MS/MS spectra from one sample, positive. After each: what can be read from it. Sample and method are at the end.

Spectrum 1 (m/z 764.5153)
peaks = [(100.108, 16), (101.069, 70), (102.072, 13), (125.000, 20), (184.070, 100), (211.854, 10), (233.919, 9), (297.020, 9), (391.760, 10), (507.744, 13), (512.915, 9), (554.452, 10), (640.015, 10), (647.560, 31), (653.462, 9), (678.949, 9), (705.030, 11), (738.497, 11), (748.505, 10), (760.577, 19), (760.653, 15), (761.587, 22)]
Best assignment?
Tentative composition C43H75NO8P+. tR 387 s.

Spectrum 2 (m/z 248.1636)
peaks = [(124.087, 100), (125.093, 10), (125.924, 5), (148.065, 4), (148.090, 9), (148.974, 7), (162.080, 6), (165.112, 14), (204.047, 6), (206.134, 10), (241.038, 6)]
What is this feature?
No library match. Formula candidates: C15H22NO2+ (score 0.16, explains 27%). tR 388 s.

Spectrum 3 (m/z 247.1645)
peaks = [(80.947, 8), (107.959, 5), (123.922, 9), (124.087, 100, "C6H10N3+ (C6H9N3 lost)"), (125.094, 8), (129.939, 7), (148.086, 19, "C8H10N3+ (C4H9N3 lost)"), (149.085, 7), (165.108, 7), (189.112, 6, "C10H13N4+ (C2H6N2 lost)"), (206.143, 10), (207.139, 13), (236.891, 6)]
Annotation?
Tentative composition C12H19N6+. A better scan would help confirm this. (p = 0.90). tR 389 s.

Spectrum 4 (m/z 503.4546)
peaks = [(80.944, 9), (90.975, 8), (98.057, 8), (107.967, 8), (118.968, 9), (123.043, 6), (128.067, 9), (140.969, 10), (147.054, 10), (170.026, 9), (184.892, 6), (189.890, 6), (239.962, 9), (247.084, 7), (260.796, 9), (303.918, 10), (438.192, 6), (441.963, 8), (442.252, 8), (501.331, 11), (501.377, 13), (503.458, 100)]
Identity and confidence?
The ion is C30H60N2NaO2+. This ion alone may not settle the call. tR 392 s.

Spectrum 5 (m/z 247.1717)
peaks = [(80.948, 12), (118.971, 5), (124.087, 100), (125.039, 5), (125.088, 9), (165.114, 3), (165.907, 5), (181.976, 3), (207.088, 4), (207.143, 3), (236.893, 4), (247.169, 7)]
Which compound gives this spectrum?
Tentative composition C16H23O2+. (p = 0.54). tR 402 s.

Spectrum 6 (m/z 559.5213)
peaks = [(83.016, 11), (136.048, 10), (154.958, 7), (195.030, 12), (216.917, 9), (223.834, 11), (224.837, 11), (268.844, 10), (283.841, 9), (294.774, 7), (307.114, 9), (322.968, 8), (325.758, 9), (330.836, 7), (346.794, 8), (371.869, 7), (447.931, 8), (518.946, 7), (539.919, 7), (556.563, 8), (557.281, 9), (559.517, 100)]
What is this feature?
The ion is C34H68N2NaO2+. This ion alone may not settle the call. tR 407 s.

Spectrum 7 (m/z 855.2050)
peaks = [(90.974, 5), (204.898, 6), (259.141, 9), (281.056, 5), (299.062, 6, "C9H15O11+"), (355.068, 5), (358.067, 6), (367.881, 5), (371.100, 12, "C25H16NaO2+"), (372.107, 6), (373.092, 10), (374.098, 7), (379.184, 5, "C22H28NaO4+"), (429.086, 8), (450.109, 5), (679.948, 7), (809.754, 5), (810.124, 6), (815.576, 5), (829.598, 5), (852.219, 5), (855.207, 100, "precursor")]
Annotation?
Tentative composition C42H40NaO18+. A better scan would help confirm this. (p = 0.74). tR 408 s.

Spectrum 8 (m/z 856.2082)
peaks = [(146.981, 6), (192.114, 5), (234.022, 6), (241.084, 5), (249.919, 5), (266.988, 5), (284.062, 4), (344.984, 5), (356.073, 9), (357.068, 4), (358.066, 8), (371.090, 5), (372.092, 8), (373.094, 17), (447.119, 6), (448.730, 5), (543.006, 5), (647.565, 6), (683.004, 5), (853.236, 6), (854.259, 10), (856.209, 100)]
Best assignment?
Tentative composition C42H40NaO18+. The selected precursor is its M+1 isotope peak. (p = 0.60). tR 411 s.

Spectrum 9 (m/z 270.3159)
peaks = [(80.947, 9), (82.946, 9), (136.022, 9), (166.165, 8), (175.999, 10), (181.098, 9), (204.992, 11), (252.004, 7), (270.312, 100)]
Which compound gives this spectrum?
Tentative composition C18H40N+. tR 413 s.

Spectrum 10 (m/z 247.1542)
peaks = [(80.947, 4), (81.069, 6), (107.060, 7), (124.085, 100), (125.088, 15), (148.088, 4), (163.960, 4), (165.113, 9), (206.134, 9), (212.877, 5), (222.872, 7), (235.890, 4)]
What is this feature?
Tentative composition C12H23O5+. This spectrum alone may not be enough to confirm it. Some main peaks are unassigned, so the spectrum may be mixed. tR 415 s.

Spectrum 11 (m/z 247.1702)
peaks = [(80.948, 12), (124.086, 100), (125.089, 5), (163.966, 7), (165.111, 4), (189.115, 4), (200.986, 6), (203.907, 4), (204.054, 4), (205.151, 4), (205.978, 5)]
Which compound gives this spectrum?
Tentative composition C16H23O2+. A better scan would help confirm this. Some main peaks are unassigned, so the spectrum may be mixed. tR 423 s.

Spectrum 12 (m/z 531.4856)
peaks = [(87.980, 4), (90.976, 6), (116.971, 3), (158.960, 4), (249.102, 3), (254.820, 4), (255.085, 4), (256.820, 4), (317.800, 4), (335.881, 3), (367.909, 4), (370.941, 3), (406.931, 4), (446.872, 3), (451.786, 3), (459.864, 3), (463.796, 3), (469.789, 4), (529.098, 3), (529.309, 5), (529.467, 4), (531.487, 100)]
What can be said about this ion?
The ion is C32H64N2NaO2+. This ion alone may not settle the call. tR 425 s.

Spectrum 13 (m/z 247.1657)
peaks = [(80.948, 8), (83.062, 5), (107.963, 3), (124.086, 100, "C6H10N3+ (C6H9N3 lost)"), (125.087, 10), (126.075, 3), (129.928, 1), (138.907, 3), (148.087, 2), (159.983, 3), (165.118, 5), (189.111, 3), (191.868, 3), (200.983, 3), (204.988, 2), (206.138, 10, "C10H16N5+ (C2H3N lost)"), (211.130, 2), (221.916, 2), (245.161, 3), (247.168, 8)]
Identity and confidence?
Tentative composition C12H19N6+. A better scan would help confirm this. (p = 0.90). tR 428 s.

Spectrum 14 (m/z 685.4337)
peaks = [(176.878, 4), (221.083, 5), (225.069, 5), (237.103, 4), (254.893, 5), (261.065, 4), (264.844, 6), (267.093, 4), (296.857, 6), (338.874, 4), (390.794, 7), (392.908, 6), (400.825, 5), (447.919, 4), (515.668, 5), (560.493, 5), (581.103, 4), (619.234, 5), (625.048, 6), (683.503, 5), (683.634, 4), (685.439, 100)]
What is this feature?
Tentative composition C42H63NaO4P+. This ion alone may not settle the call. tR 435 s.

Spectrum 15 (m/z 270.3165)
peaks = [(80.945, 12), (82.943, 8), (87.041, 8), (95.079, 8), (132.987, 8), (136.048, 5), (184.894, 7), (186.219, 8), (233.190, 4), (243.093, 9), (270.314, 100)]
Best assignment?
Tentative composition C18H40N+. tR 441 s.

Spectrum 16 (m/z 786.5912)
peaks = [(118.972, 4), (146.979, 12), (152.077, 6), (184.073, 100, "C5H15NO4P+"), (206.888, 4), (254.820, 4), (299.806, 5), (311.037, 4), (384.905, 7), (414.699, 5), (430.704, 4), (492.240, 8), (506.703, 5), (536.809, 7), (551.730, 6), (579.329, 5), (594.981, 4), (632.767, 4), (783.192, 6), (783.577, 5), (784.204, 6), (786.594, 29, "precursor")]
What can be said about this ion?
The ion is C44H85NO8P+. Likely class: Glycerophospholipids. A better scan would help confirm this. (p = 0.92). tR 441 s.

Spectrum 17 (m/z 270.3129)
peaks = [(80.945, 4), (172.087, 4), (186.221, 18, "C12H28N+ (C6H12 lost)"), (213.114, 4), (270.312, 100, "precursor")]
Annotation?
The ion is C18H40N+. Likely class: Organonitrogen compounds. A better scan would help confirm this. (p = 0.94). tR 444 s.

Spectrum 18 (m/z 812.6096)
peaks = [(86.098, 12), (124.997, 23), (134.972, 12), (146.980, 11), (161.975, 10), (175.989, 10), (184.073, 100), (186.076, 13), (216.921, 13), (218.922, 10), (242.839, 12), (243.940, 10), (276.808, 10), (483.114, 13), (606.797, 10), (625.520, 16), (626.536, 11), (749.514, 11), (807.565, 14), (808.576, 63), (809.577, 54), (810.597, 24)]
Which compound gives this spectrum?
The ion is C46H87NO8P+. A better scan would help confirm this. tR 445 s.

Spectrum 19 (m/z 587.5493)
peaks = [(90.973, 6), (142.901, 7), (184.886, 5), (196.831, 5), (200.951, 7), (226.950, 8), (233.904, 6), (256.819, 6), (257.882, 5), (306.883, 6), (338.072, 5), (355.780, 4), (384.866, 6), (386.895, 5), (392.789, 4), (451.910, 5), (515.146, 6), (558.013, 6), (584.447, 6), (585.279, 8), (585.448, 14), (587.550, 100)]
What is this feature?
Tentative composition C36H72N2NaO2+. This ion alone may not settle the call. tR 448 s.

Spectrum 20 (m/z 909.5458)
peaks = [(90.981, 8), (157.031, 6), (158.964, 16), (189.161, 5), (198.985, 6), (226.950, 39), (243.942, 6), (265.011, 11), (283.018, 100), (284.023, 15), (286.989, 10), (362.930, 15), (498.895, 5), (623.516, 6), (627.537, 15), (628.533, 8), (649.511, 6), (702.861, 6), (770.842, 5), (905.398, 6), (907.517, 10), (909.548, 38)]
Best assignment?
Likely formula C47H83O13P ([M+Na]+, ion C47H83NaO13P+). Likely class: Glycerophospholipids. (p = 0.75). tR 449 s.

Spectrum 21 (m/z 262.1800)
peaks = [(97.086, 7), (119.085, 8, "C9H11+ (C7H13NO2 lost)"), (123.045, 8, "C7H7O2+ (C9H17N lost)"), (124.084, 4), (138.097, 10), (147.078, 7, "C10H11O+ (C6H13NO lost)"), (162.061, 6), (177.091, 11, "C11H13O2+ (C5H11N lost)"), (181.007, 6), (219.123, 12), (221.140, 6), (262.179, 100, "precursor")]
Which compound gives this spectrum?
Tentative composition C16H24NO2+. (p = 0.86). tR 449 s.
Chance of each structure for C16H23NO2 [M+H]+: COc1cc2c(cc1CNCC=C(C)C)OC(C)C2: 9%; CC=CCCNCc1cc2c(cc1OC)CC(C)O2: 3%; none of these: 88%

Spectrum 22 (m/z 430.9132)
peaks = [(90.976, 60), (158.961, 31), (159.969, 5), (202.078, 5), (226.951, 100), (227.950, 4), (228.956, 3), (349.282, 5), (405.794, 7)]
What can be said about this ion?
Likely inorganic or metal-containing ion. (p = 0.80). tR 449 s.

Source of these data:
Organism or sample type: Homo sapiens
MS platform: maXis
Study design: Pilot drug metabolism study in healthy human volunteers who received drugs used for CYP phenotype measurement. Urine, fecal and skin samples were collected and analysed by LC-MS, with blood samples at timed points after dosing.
Dataset: DrugMetabolism
